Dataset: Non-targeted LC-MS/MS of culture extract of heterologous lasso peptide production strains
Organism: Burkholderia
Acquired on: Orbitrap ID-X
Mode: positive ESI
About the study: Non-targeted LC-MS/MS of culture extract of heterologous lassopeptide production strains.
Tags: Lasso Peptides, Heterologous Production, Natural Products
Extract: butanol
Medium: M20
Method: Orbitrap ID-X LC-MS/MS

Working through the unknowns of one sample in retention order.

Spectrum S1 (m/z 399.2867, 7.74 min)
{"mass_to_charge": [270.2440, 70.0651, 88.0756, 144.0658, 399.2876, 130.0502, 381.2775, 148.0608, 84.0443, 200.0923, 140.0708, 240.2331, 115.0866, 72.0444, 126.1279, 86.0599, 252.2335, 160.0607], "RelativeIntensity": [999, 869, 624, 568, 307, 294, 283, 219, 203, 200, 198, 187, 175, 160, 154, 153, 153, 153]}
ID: Losses from the precursor: C5H7NO3 to 270.2440. Formula candidates: C21H39N2O5+ 0.89. The first would be C21H38N2O5 as [M+H]+. If C21H39N2O5+: main product ions: 270.2440 C16H32NO2+, 252.2335 C16H30NO+, 240.2331 C15H30NO+, 200.0923 C9H14NO4+, 160.0607 C6H10NO4+, 148.0608 C5H10NO4+, 144.0658 C6H10NO3+, 140.0708 C7H10NO2+, 130.0502 C5H8NO3+, 126.1279 C8H16N+, 115.0866 C5H11N2O+, 88.0756 C4H10NO+, 86.0599 C4H8NO+, 84.0443 C4H6NO+, 72.0444 C3H6NO+, 70.0651 C4H8N+.

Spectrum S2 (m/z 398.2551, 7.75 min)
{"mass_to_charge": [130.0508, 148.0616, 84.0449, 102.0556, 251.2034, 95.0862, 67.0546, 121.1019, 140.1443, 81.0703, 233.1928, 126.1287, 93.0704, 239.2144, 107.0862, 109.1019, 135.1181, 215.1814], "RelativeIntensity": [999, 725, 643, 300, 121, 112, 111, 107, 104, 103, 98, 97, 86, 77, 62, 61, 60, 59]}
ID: C21H36NO6+; most likely C21H35NO6 as [M+H]+. No structure assigned. Likely class: Carboxylic acids and derivatives. Confidence 0.79.
Assigned peaks: 67.0546: C5H7+ | 81.0703: C6H9+ | 84.0449: C4H6NO+ | 93.0704: C7H9+ | 95.0862: C7H11+ | 102.0556: C4H8NO2+ | 107.0862: C8H11+ | 109.1019: C8H13+ | 121.1019: C9H13+ | 126.1287: C8H16N+ | 130.0508: C5H8NO3+ | 140.1443: C9H18N+

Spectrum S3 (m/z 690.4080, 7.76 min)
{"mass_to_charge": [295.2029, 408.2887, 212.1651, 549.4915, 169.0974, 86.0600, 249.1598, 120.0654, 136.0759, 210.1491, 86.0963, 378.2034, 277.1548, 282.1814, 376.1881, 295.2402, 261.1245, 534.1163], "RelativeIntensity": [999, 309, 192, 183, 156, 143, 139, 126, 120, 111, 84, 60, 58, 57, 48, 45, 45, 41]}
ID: Low-mass fragments fit 169.0974 C8H13N2O2+, 136.0759 C8H10NO+, 120.0654 C4H10NO3+, 86.0963 C5H12N+, 86.0600 C4H8NO+.
